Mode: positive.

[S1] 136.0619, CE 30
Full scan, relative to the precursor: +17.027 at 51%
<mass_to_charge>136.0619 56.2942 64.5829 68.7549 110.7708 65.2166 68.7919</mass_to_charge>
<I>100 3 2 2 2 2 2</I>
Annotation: Composition C5H6N5+; not identified further. This scan alone may not settle the call. Retention time: 0.3 min.

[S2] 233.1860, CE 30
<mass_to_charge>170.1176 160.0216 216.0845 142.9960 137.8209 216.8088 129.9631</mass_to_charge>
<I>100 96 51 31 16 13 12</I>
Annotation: Tentative composition C11H25N2O3+. Some main peaks are unassigned, so the spectrum may be mixed. The spectrum may be mixed. Retention time: 0.3 min.

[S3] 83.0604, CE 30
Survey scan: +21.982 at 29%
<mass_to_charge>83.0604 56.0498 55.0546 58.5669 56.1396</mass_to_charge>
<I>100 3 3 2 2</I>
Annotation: C4H7N2+; most likely C4H6N2 as [M+H]+. No structure assigned. Retention time: 0.3 min.

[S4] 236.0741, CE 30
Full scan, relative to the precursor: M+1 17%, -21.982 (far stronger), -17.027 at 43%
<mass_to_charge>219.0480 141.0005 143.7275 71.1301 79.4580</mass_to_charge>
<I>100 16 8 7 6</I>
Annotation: [M+NH4]+ of C12H10O2S: Diphenylsulfone, O=S(=O)(c1ccccc1)c1ccccc1. Class: Benzene and substituted derivatives. (p = 0.95). Retention time: 0.4 min.
Possible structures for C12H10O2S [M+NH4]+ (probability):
- Diphenylsulfone, O=S(=O)(c1ccccc1)c1ccccc1 (0.95)
- not listed (0.05)

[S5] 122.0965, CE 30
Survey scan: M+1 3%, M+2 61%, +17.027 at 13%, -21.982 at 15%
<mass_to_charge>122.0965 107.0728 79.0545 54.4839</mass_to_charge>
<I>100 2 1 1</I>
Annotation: C8H12N+; most likely C8H11N as [M+H]+. No structure assigned. This scan alone may not settle the call. (p = 0.78). Retention time: 0.4 min.
Possible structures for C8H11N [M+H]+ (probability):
- 2,5-Xylidine, Cc1ccc(C)c(N)c1 (0.31)
- 2,6-Xylidine, Cc1cccc(C)c1N (0.09)
- 2,4,6-Trimethylpyridine, Cc1cc(C)nc(C)c1 (0.09)
- 3,5-Xylidine, Cc1cc(C)cc(N)c1 (0.09)
- 2,4-Dimethylaniline, Cc1ccc(N)c(C)c1 (0.08)
- not listed (0.34)

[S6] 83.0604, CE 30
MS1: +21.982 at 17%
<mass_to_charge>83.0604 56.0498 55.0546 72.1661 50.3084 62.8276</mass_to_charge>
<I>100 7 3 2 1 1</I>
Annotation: C4H7N2+; most likely C4H6N2 as [M+H]+. No structure assigned. Retention time: 0.4 min.

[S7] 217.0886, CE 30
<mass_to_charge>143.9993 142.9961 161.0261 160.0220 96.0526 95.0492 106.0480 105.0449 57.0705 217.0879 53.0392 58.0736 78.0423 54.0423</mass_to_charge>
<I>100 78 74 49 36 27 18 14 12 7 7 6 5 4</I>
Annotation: Reads as magnesium adduct ion (MgC4H16N3O4Na+). (p = 0.55). Retention time: 0.4 min.

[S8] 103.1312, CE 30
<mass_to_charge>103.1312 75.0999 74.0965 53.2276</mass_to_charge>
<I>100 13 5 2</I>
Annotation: Composition C6H16N+; not identified further. What was isolated is the M+1 isotope of that ion. Retention time: 0.4 min.

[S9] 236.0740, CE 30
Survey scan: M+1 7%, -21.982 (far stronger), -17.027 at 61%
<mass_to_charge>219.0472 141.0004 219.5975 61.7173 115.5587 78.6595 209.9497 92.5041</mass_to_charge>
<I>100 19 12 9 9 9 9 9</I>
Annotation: Tentative composition C12H14NO2S+. (p = 0.62). Retention time: 0.5 min.

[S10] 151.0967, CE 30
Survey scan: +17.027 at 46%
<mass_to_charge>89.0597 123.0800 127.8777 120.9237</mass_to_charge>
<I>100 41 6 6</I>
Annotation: C6H15O4+; most likely C6H14O4 as [M+H]+. No structure assigned. (p = 0.84). Retention time: 0.5 min.
Possible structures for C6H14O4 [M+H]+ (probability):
- Triethylene glycol, OCCOCCOCCO (0.37)
- not listed (0.63)

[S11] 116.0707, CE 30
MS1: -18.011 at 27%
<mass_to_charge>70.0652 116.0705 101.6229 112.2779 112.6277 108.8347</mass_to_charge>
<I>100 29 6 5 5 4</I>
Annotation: C5H10NO2+; most likely C5H9NO2 as [M+H]+. No structure assigned. Class: Carboxylic acids and derivatives. This scan alone may not settle the call. (p = 0.73). Retention time: 0.5 min.
Possible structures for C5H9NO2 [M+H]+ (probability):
- Proline, O=C(O)C1CCCN1 (0.32)
- Allylglycine, C=CCC(N)C(=O)O (0.03)
- not listed (0.65)

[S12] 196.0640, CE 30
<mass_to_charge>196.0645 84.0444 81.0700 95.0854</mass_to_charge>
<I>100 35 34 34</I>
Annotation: [M+H]+ of C6H13NO4S, probably MES, O=S(=O)(O)CCN1CCOCC1. This scan alone may not settle the call. (p = 0.88) The spectrum may be mixed. Retention time: 0.5 min.
Possible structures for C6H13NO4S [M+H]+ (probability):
- MES, O=S(=O)(O)CCN1CCOCC1 (0.88)
- not listed (0.12)

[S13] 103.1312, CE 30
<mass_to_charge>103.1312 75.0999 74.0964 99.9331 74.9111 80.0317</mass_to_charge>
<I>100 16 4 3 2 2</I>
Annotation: Composition C6H16N+; not identified further. What was isolated is the M+1 isotope of that ion. Retention time: 0.5 min.

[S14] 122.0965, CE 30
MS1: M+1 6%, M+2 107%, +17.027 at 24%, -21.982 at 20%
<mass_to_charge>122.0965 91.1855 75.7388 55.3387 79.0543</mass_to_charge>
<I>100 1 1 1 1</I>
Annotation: Composition C8H12N+; not identified further. This scan alone may not settle the call. Retention time: 0.6 min.

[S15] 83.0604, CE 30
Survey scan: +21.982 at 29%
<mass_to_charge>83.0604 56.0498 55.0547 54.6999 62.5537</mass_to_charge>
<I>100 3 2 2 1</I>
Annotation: C4H7N2+; most likely C4H6N2 as [M+H]+. No structure assigned. Retention time: 0.6 min.

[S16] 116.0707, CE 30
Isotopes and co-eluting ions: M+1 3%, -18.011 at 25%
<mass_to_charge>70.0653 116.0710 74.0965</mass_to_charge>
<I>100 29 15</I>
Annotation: [M+H]+ of C5H9NO2; probably Proline, O=C(O)C1CCCN1 or a near isomer. Class: Carboxylic acids and derivatives. (p = 0.79). Retention time: 0.6 min.
Possible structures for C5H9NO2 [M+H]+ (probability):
- Proline, O=C(O)C1CCCN1 (0.44)
- 2-(prop-1-enylamino)acetic acid, CC=CNCC(=O)O (0.03)
- not listed (0.53)

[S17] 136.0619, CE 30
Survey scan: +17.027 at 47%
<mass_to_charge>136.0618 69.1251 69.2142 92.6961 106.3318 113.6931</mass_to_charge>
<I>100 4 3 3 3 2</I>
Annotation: Tentative composition C5H6N5+. This scan alone may not settle the call. Retention time: 0.6 min.

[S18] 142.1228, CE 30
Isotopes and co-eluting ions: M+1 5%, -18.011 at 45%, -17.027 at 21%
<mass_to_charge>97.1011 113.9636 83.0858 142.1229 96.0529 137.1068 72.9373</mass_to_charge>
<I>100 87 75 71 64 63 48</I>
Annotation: Composition C8H16NO+; not identified further. Retention time: 0.6 min.

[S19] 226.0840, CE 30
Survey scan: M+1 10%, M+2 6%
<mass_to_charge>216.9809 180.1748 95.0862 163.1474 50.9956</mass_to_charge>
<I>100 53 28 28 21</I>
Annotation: Composition C9H17KNO3+; not identified further. This ion alone may not settle the call. Retention time: 0.7 min.

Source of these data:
Sample origin: Arabidopsis thaliana
Instrument: Thermo Q Exactive HF hybrid Orbitrap
Material: plant tissue
Method: HILIC amide, positive mode
Data set: Arabidopsis Nit1 knockout metabolomics
Repository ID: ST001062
